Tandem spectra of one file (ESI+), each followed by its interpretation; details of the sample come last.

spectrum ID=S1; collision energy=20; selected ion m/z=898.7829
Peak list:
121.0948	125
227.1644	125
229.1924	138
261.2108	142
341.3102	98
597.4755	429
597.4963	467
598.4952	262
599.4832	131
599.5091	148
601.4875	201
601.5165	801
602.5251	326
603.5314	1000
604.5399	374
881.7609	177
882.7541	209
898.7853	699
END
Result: Tentative composition C57H104NO6+. (p = 0.88). It comes off at 8.4 min.
Peak assignments: 227.1644: C13H23O3+; 599.5091: C39H67O4+; 601.4875: C38H65O5+; 601.5165: C39H69O4+; 603.5314: C39H71O4+; 881.7609: C57H101O6+ (loss of NH3); 882.7541: C56H100NO6+ (loss of CH4); 898.7853: C57H104NO6+ precursor

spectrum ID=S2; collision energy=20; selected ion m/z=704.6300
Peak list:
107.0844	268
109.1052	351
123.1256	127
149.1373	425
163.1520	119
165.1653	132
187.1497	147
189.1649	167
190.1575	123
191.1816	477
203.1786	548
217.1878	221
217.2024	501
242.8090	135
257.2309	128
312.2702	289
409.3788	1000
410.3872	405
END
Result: Tentative composition C48H82NO2+. (p = 0.74). It comes off at 8.7 min.
Peak assignments: 107.0844: C8H11+; 165.1653: C12H21+; 187.1497: C14H19+; 189.1649: C14H21+; 190.1575: C13H20N+; 191.1816: C14H23+; 203.1786: C15H23+; 312.2702: C22H34N+; 409.3788: C30H49+

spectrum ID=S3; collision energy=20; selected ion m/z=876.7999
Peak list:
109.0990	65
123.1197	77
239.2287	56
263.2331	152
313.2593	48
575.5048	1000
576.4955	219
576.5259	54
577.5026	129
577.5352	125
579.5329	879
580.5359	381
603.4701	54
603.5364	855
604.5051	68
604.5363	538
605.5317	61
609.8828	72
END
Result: Composition C55H106NO6+; not identified further. Class: Glycerolipids. A better scan would help confirm this. (p = 0.97). It comes off at 9.0 min.
Peak assignments: 575.5048: C37H67O4+; 576.4955: C36H66NO4+; 576.5259: C33H70NO6+; 579.5329: C37H71O4+; 603.5364: C39H71O4+; 604.5363: C38H70NO4+

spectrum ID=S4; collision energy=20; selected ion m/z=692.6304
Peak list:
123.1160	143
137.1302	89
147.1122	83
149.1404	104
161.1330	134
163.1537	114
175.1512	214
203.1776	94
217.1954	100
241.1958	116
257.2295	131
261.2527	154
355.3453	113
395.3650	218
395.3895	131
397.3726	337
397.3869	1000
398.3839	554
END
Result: Tentative composition C47H82NO2+. Class: Steroids and steroid derivatives. (p = 0.86). It comes off at 9.0 min.
Peak assignments: 123.1160: C9H15+; 161.1330: C12H17+; 203.1776: C15H23+; 217.1954: C16H25+; 241.1958: C18H25+; 395.3650: C29H47+; 395.3895: C26H51O2+; 397.3869: C29H49+

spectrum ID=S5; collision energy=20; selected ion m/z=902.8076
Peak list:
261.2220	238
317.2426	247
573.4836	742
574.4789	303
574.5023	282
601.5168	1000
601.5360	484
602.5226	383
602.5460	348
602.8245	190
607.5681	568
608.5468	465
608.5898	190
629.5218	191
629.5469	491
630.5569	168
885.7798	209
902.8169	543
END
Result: Tentative composition C57H108NO6+. (p = 0.83). It comes off at 9.1 min.
Peak assignments: 261.2220: C18H29O+; 573.4836: C37H65O4+; 574.4789: C36H64NO4+; 574.5023: C33H68NO6+; 601.5168: C39H69O4+; 601.5360: C36H73O6+; 602.5460: C39H72NO3+; 607.5681: C39H75O4+; 629.5469: C41H73O4+; 902.8169: C57H108NO6+ precursor

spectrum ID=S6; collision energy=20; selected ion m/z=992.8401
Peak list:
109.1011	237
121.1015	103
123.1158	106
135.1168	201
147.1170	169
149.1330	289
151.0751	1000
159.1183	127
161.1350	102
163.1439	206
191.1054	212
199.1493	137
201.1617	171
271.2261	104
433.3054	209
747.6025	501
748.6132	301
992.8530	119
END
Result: Low-mass fragments fit 149.1330 C11H17+. It comes off at 9.3 min.

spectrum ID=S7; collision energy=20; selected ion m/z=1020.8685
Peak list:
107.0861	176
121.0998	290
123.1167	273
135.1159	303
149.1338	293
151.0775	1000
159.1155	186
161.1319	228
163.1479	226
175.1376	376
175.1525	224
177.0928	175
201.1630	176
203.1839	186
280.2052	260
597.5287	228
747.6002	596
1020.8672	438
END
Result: Low-mass fragments fit 149.1338 C11H17+, 107.0861 C8H11+. It comes off at 9.8 min.

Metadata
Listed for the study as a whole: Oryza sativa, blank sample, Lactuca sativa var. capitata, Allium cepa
Mass spectrometer: Waters Xevo G2 Q-Tof
Run details: tissue: leaf, stem; organism: Cucumis melo; cultivar: Samuki shirouri; growth med: soil (promix and vermiculite)
Dataset: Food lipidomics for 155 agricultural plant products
